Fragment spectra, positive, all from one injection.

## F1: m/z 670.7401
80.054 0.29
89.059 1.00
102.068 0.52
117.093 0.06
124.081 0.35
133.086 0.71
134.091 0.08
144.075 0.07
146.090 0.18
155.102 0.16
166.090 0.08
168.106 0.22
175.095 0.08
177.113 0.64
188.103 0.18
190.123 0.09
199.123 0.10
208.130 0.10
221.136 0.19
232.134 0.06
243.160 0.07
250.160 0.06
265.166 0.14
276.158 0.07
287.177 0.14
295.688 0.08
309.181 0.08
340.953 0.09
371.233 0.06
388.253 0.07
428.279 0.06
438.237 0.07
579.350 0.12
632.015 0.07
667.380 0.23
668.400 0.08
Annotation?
Low-mass fragments fit 89.059 C4H9O2+. Commonly read as 89.059 (polyethylene glycol unit), though other structures fit. RT 4.4 min.

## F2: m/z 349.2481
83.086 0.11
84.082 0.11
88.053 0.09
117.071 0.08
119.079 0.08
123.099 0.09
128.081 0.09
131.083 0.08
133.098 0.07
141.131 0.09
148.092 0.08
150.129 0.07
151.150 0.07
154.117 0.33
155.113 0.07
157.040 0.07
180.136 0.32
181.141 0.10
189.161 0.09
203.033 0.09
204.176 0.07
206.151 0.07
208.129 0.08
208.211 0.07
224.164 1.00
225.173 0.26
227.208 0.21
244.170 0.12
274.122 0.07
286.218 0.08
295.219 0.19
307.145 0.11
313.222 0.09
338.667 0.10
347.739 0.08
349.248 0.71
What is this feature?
Ion formula probably C20H33N2O3+. RT 4.5 min.

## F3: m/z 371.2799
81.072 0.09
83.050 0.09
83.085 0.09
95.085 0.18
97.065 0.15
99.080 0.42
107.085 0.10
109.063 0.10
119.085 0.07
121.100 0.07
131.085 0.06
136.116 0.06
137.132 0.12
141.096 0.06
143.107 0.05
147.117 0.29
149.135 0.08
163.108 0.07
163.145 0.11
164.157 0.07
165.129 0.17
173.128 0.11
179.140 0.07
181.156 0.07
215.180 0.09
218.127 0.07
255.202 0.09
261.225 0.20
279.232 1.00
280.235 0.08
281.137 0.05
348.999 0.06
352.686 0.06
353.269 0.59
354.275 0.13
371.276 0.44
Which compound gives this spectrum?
Losses from the precursor: H2O to 353.269. Low-mass fragments fit 147.117 C11H15+, 137.132 C10H17+, 131.085 C10H11+, 119.085 C9H11+, 107.085 C8H11+, 99.080 C6H11O+, 83.085 C6H11+. RT 5.9 min.

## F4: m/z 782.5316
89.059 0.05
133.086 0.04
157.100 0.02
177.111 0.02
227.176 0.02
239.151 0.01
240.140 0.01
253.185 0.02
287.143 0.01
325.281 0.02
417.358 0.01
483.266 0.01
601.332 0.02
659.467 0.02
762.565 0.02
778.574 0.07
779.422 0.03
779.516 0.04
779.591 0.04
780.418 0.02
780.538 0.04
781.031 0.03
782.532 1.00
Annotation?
Low-mass fragments fit 89.059 C4H9O2+. Commonly read as 89.059 (polyethylene glycol unit), though other structures fit. RT 6.5 min.

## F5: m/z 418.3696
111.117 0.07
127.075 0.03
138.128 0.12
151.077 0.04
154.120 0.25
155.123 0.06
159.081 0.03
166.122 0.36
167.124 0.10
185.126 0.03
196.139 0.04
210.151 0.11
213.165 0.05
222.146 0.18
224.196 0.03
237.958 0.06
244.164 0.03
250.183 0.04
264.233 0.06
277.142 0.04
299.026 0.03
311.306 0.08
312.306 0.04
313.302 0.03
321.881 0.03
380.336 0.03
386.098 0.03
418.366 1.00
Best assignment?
Low-mass fragments fit 166.122 C10H16NO+, 138.128 C9H16N+, 127.075 C7H11O2+. RT 8.3 min.

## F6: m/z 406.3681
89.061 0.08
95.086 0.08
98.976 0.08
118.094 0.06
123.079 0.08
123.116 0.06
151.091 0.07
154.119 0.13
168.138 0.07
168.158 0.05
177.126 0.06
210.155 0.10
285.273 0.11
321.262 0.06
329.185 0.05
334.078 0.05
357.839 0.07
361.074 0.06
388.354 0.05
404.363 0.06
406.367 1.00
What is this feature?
Composition C26H48NO2+; not identified further. A better scan would help confirm this. RT 8.5 min.

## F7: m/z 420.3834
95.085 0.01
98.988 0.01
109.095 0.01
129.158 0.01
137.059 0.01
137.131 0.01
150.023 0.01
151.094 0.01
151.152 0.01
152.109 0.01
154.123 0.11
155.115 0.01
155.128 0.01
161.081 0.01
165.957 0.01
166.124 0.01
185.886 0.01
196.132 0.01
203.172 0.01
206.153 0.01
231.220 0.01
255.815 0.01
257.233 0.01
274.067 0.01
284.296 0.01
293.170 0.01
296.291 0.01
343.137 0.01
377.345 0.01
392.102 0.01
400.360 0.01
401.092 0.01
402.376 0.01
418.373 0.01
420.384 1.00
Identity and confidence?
Composition C27H50NO2+; not identified further. A better scan would help confirm this. (p = 0.96). RT 8.8 min.
Annotated peaks: 420.384 C27H50NO2+ precursor | 206.153 C13H20NO+ | 196.132 C11H18NO2+ | 154.123 C9H16NO+ | 137.059 C8H9O2+ | 95.085 C7H11+

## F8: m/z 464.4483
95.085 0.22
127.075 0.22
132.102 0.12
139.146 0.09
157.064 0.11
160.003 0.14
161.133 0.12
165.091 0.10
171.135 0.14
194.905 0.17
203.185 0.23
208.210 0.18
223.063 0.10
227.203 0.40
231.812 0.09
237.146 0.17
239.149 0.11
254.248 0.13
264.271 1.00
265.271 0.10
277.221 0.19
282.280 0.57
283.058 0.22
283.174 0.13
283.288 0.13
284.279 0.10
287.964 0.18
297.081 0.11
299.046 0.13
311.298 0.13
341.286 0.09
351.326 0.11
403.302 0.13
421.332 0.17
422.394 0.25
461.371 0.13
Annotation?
Low-mass fragments fit 161.133 C12H17+, 157.064 C11H9O+, 132.102 C6H14NO2+, 127.075 C7H11O2+, 95.085 C7H11+. RT 8.8 min.

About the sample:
Organism: Homo sapiens
MS platform: maXis impact HD
Study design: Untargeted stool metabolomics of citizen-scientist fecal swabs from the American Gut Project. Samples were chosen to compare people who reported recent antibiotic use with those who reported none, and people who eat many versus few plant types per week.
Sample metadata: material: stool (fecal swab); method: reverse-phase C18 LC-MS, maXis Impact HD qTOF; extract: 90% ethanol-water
Data set: American Gut Phase 1 - Metabolomics
Keywords: human, stool, fecal, metabolome
